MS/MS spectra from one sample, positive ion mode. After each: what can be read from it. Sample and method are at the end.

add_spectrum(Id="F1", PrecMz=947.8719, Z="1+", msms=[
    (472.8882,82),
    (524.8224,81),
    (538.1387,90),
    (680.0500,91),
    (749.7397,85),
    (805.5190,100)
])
Tentative composition C59H115N2O6+. This ion alone may not settle the call. Much of the strong signal is not assigned to this ion.

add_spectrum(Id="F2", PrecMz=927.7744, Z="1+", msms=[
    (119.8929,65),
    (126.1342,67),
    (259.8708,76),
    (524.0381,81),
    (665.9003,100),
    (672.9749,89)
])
Tentative composition C57H108KO6+. This ion alone may not settle the call. Much of the strong signal is not assigned to this ion.

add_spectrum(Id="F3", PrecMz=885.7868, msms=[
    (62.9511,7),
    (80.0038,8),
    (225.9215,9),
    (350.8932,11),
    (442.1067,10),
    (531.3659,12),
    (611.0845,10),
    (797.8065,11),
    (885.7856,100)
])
Composition C55H106NaO6+; not identified further. This ion alone may not settle the call.

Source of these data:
Organism or sample type: Homo sapiens
MS platform: Thermo Q Exactive Orbitrap
Study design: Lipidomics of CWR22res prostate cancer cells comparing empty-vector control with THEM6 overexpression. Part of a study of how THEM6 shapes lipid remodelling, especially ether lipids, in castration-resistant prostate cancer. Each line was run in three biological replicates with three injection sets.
Run details: material: prostate cancer cells; extract: butanol-methanol 1:1; genotype: empty vector control; strain: CWR22res; chromatography: Reversed phase; Acquity CSH C18 (100 x 2.1mm, 1.7um)
Study: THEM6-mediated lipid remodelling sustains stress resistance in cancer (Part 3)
